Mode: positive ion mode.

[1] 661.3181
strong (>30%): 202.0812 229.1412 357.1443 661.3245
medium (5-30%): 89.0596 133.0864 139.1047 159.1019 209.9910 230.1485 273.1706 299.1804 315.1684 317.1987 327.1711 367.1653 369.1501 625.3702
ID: Small ions: 159.1019 C8H15O3+, 133.0864 C6H13O3+, 89.0596 C4H9O2+. Commonly read as 133.0864 (polyethylene glycol unit), 89.0596 (polyethylene glycol unit), though other structures fit. No confident formula. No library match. Retention 4.2 min.

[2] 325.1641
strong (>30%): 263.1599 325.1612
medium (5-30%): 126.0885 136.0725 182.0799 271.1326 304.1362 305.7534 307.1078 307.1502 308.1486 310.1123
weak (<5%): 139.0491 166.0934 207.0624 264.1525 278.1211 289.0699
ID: Small ions: 139.0491 C6H7N2O2+. No confident formula. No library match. Retention 2.9 min.

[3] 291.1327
strong (>30%): 144.0811 [C10H10N+ (loss of C5H9NO4)]
medium (5-30%): 117.0682 145.0838 254.8218 289.1326 291.1296
weak (<5%): 89.0589 114.0541 122.0597 153.9984 203.0859 206.8359 225.0874 [C10H13N2O4+ (loss of C5H6)] 244.1621 255.0866 269.0513 274.1449 281.0689
ID: Ion formula probably C15H19N2O4+. A better scan would help confirm this. Confidence 0.82. Retention 2.2 min.

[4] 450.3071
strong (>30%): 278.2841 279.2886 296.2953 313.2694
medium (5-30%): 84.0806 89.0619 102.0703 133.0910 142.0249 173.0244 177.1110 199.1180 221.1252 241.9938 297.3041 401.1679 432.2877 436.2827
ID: Small ions: 84.0806 C5H10N+. No confident formula. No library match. Retention 5.8 min.

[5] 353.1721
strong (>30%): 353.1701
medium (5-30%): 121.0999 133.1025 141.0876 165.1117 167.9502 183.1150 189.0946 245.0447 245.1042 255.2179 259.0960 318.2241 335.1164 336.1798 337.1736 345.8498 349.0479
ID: Ion formula probably C20H26NaO4+. Retention 4.6 min.

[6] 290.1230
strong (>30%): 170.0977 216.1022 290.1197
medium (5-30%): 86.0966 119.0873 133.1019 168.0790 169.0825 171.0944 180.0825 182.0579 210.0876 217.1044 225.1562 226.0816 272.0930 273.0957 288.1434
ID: Neutral losses: NH3 to 273.0957. Small ions: 133.1019 C10H13+, 86.0966 C5H12N+. Commonly read as 86.0966 (leucine or isoleucine immonium), though other structures fit. No confident formula. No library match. Retention 2.4 min.

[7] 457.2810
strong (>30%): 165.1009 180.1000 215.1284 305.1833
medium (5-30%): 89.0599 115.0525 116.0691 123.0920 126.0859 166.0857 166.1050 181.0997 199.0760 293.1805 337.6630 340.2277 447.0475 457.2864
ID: Small ions: 123.0920 C7H11N2+, 89.0599 C4H9O2+. Commonly read as 89.0599 (polyethylene glycol unit), though other structures fit. No confident formula. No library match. Retention 4.1 min.

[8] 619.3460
strong (>30%): 202.0835 [C10H13NNaO2+] 315.1667 540.0063 619.3472 [C33H48N4NaO6+ (precursor)]
medium (5-30%): 148.0731 [C7H11NNaO+] 180.1009 [C10H14NO2+] 245.9362 269.9348 287.9472 313.1519 316.1707 327.1676 393.9705 413.9774 455.9889 475.9944 558.0165 617.3271
ID: [M+Na]+ of C33H48N4O6, probably Stercobilinogen, CCC1C(=O)NC(Cc2[nH]c(Cc3[nH]c(CC4NC(=O)C(C)C4CC)c(C)c3CCC(=O)O)c(CCC(=O)O)c2C)C1C. Confidence 0.71. Retention 4.8 min.
Ranked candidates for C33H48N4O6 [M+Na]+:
  Stercobilinogen, CCC1C(=O)NC(Cc2[nH]c(Cc3[nH]c(CC4NC(=O)C(C)C4CC)c(C)c3CCC(=O)O)c(CCC(=O)O)c2C)C1C (0.71)
  other (0.29)

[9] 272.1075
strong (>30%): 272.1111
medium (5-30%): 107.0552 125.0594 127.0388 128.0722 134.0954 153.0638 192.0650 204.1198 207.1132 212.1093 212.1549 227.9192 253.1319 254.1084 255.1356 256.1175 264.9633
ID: Small ions: 134.0954 C9H12N+. No confident formula. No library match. Retention 0.6 min.

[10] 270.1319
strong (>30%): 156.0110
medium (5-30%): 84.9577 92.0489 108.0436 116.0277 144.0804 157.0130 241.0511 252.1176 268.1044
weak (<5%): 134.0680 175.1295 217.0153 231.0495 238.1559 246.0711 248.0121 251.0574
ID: Ion formula probably C11H21NNaO5+. This ion alone may not settle the call. Some main peaks are unassigned, so the spectrum may be mixed. Retention 2.6 min.

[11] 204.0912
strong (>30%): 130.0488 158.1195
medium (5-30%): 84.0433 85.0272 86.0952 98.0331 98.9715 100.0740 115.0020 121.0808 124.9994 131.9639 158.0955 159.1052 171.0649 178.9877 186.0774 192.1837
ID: No confident formula. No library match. Retention 0.5 min.

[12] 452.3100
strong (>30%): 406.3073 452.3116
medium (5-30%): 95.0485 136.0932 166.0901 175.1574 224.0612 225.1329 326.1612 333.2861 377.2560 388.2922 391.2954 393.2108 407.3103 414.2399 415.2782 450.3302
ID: Neutral losses: CH2O2 + H2O to 388.2922. Tentative formulas, best first: C24H42N3O5+ (score 0.09, explains 55%). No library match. Retention 4.5 min.

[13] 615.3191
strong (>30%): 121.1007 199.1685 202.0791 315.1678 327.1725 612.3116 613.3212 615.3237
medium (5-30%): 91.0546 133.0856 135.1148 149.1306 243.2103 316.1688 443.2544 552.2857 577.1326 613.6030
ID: Small ions: 121.1007 C9H13+, 91.0546 C7H7+. Commonly read as 91.0546 (benzyl or tropylium), though other structures fit. No confident formula. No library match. Retention 6.0 min.

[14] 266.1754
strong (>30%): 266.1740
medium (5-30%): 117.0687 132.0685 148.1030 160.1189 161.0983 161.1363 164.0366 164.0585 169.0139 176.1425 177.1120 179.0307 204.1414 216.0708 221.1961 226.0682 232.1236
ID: Ion formula probably C15H24NO3+. A better scan would help confirm this. Retention 2.4 min.

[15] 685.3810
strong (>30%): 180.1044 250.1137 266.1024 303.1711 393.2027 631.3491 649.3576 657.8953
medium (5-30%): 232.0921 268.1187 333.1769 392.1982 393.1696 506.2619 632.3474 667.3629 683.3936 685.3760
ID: Neutral losses: 2 H2O to 649.3576, 3 H2O to 631.3491. No confident formula. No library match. Retention 4.1 min.

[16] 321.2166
strong (>30%): 136.1120 [C9H14N+ (loss of C9H15NO3)] 196.1332 [C11H18NO2+ (loss of C7H11NO)] 321.2190 [C18H29N2O3+ (precursor)]
medium (5-30%): 78.9222 120.0783 121.0979 [C4H13N2O2+] 126.0904 [C7H12NO+ (loss of C11H17NO2)] 136.0752 [C8H10NO+ (loss of C10H19NO2)] 150.1270 [C10H16N+ (loss of C8H13NO3)] 180.0988 194.1147 231.0579 243.1598 258.1170 261.1905 281.0897 303.2011 312.6607
ID: Ion formula probably C18H29N2O3+. Confidence 0.57. Retention 4.1 min.

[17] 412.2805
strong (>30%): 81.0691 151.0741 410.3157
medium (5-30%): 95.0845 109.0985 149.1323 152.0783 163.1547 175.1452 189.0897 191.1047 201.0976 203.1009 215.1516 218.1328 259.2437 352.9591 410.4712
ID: Small ions: 163.1547 C6H19N4O+, 149.1323 C11H17+, 95.0845 C7H11+, 81.0691 C6H9+. No confident formula. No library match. Retention 8.5 min.

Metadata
Organism: Homo sapiens
Acquired on: maXis impact HD
Study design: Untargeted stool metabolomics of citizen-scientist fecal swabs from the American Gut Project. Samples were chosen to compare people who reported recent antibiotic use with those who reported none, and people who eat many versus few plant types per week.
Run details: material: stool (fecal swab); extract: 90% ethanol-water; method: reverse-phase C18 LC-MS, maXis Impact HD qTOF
Study: American Gut Phase 1 - Metabolomics
Keywords: human, stool, fecal, metabolome
